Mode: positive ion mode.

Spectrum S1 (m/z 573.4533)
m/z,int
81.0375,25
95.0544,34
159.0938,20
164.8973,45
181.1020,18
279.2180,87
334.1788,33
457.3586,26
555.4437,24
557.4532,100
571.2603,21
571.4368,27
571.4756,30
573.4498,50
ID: Ion formula probably C36H61O5+. Some main peaks are unassigned, so the spectrum may be mixed. Elutes at 471 s.

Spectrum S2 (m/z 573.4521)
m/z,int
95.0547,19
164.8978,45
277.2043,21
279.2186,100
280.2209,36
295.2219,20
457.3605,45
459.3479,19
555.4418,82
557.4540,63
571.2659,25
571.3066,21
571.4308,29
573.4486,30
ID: Ion formula probably C36H61O5+. A better scan would help confirm this. Some main peaks are unassigned, so the spectrum may be mixed. Elutes at 472 s.

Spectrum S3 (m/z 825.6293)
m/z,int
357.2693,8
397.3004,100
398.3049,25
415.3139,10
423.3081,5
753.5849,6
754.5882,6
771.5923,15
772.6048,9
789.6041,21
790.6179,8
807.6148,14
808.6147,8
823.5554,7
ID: Losses from the precursor: H2O to 807.6148, 2 H2O to 789.6041, 3 H2O to 771.5923. No formula scored well. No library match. Elutes at 473 s.

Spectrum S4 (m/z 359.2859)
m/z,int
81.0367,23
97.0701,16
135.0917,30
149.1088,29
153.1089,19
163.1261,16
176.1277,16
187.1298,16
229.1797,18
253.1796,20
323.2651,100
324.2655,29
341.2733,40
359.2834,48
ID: Losses from the precursor: H2O to 341.2733. Fragments with one fitting formula: 135.0917 C8H11N2+. No formula scored well. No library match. Elutes at 473 s.

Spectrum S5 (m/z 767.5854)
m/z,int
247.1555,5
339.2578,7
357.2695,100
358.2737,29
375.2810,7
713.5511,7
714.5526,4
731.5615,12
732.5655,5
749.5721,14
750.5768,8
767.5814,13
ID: Losses from the precursor: H2O to 749.5721, 2 H2O to 731.5615. No formula scored well. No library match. Elutes at 478 s.

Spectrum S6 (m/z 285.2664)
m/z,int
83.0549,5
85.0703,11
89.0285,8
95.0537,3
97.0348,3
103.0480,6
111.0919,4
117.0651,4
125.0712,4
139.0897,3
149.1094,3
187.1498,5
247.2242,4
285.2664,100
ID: Fragments with one fitting formula: 111.0919 C6H11N2+. No formula scored well. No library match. Elutes at 481 s.

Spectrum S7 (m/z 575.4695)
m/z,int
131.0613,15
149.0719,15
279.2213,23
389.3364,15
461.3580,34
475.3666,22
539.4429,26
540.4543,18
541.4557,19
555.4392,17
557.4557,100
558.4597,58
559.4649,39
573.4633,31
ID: Ion formula probably C36H63O5+. Elutes at 484 s.

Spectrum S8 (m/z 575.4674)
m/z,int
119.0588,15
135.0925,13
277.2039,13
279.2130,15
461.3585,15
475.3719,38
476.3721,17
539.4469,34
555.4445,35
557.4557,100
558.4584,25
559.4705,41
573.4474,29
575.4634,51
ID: Ion formula probably C36H63O5+. A better scan would help confirm this. Elutes at 485 s.

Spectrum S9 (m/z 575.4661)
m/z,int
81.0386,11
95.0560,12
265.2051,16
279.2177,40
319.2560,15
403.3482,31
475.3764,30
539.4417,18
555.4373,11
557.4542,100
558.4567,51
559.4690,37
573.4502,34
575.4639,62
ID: Ion formula probably C36H63O5+. A better scan would help confirm this. Elutes at 486 s.

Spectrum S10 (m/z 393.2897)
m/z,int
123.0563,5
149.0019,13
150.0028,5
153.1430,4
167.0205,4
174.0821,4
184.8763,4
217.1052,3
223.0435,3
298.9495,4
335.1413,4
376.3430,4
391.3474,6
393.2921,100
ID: No formula scored well. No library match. Elutes at 489 s.

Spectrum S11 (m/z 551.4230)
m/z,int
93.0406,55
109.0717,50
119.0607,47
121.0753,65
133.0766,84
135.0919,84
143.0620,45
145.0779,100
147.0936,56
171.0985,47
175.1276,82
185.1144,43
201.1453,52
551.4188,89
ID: Fragments with one fitting formula: 135.0919 C8H11N2+, 121.0753 C7H9N2+, 119.0607 C7H7N2+. No formula scored well. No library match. Elutes at 489 s.

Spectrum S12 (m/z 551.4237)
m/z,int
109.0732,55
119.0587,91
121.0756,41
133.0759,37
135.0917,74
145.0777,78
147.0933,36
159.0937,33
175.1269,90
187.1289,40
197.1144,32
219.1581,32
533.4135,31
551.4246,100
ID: Fragments with one fitting formula: 135.0917 C8H11N2+, 133.0759 C8H9N2+, 121.0756 C7H9N2+. No formula scored well. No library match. Elutes at 490 s.

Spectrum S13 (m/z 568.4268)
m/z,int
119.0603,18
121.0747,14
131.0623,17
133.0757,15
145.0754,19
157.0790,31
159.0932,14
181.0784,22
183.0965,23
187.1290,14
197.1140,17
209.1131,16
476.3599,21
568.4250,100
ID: Fragments with one fitting formula: 145.0754 C9H9N2+, 133.0757 C8H9N2+, 119.0603 C7H7N2+. No formula scored well. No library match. Elutes at 490 s.

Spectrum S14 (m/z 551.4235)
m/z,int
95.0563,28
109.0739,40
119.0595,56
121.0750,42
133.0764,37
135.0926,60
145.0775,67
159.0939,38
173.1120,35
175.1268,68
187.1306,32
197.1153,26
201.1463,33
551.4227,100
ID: Fragments with one fitting formula: 133.0764 C8H9N2+, 119.0595 C7H7N2+. No formula scored well. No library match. Elutes at 491 s.

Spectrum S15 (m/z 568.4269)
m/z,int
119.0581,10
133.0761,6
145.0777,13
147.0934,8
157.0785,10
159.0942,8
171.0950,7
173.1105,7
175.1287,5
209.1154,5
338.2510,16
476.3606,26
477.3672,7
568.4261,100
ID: Fragments with one fitting formula: 133.0761 C8H9N2+. No formula scored well. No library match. Elutes at 492 s.

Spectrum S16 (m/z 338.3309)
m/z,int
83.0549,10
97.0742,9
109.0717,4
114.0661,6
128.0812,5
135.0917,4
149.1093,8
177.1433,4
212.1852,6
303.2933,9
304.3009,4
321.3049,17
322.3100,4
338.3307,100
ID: Losses from the precursor: H2O + NH3 to 303.2933. Fragments with one fitting formula: 135.0917 C8H11N2+, 128.0812 C5H10N3O+, 114.0661 C4H8N3O+. No formula scored well. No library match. Elutes at 493 s.

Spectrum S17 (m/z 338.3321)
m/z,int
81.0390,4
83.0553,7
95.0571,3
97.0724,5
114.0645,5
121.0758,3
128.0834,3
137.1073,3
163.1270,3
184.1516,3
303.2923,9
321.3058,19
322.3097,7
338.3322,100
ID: Losses from the precursor: H2O + NH3 to 303.2923. Fragments with one fitting formula: 137.1073 C8H13N2+, 121.0758 C7H9N2+. No formula scored well. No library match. Elutes at 493 s.

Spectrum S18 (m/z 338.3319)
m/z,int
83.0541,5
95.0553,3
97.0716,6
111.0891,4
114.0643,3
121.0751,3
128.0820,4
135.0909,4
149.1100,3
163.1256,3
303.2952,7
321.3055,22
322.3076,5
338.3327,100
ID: Fragments with one fitting formula: 135.0909 C8H11N2+. No formula scored well. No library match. Elutes at 494 s.

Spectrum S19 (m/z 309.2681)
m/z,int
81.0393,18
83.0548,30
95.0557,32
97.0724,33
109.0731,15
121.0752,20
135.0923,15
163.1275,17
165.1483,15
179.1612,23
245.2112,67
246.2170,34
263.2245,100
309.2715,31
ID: Losses from the precursor: C2H6O to 263.2245. No formula scored well. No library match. Elutes at 495 s.

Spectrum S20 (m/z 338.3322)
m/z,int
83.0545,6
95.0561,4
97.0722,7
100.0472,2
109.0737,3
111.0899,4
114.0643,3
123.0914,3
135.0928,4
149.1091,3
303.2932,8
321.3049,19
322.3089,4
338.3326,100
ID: Losses from the precursor: NH3 to 321.3049, H2O + NH3 to 303.2932. Fragments with one fitting formula: 123.0914 C7H11N2+. No formula scored well. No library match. Elutes at 495 s.

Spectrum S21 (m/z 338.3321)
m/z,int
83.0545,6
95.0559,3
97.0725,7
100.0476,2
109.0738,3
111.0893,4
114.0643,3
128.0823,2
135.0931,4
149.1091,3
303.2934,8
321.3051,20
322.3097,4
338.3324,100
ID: Losses from the precursor: NH3 to 321.3051, H2O + NH3 to 303.2934. No formula scored well. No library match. Elutes at 496 s.

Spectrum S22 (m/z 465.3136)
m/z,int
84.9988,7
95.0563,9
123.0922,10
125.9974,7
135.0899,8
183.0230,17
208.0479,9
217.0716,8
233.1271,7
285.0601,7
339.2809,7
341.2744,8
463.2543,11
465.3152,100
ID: Fragments with one fitting formula: 123.0922 C7H11N2+. No formula scored well. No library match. Elutes at 497 s.

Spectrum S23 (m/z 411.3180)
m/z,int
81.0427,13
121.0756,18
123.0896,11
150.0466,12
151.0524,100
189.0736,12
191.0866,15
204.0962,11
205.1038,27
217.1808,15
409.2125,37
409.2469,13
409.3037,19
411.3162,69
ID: Fragments with one fitting formula: 121.0756 C7H9N2+. No formula scored well. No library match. Elutes at 498 s.

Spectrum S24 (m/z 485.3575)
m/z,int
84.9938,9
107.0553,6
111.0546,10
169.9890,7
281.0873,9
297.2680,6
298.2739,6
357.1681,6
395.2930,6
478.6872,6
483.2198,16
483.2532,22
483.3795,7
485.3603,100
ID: Fragments with one fitting formula: 111.0546 C5H7N2O+. No formula scored well. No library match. Elutes at 499 s.

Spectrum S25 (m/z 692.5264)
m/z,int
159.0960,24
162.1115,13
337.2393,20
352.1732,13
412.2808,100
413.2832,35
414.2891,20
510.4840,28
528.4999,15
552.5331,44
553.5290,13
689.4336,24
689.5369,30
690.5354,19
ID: Ion formula probably C37H75NO8P+. A better scan would help confirm this. Elutes at 499 s.

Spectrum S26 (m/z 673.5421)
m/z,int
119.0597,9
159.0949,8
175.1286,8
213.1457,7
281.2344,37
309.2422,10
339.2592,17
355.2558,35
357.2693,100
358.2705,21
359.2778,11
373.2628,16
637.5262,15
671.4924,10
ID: Ion formula probably C42H73O6+. This spectrum alone may not be enough to confirm it. Some main peaks are unassigned, so the spectrum may be mixed. Elutes at 508 s.

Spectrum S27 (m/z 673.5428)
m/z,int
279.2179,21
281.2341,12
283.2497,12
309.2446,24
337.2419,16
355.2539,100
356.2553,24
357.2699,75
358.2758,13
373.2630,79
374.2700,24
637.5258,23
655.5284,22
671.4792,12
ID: Losses from the precursor: H2O to 655.5284. No formula scored well. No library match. Elutes at 509 s.

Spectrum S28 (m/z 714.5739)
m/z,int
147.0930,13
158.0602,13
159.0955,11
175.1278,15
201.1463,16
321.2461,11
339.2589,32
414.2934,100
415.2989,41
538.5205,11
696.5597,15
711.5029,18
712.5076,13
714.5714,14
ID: Losses from the precursor: H2O to 696.5597. No formula scored well. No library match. Elutes at 509 s.

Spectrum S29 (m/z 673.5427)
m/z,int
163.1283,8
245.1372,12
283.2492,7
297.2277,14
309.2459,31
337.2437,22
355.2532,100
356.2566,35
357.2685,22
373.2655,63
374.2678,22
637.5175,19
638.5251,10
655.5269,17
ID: Losses from the precursor: H2O to 655.5269, 2 H2O to 637.5175. No formula scored well. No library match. Elutes at 509 s.

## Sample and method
Source: Homo sapiens
MS platform: maXis
Treatment: storage in 95% ethanol
Material: feces on swab
Study: 20200205 FecalKit LCMS Evaluation
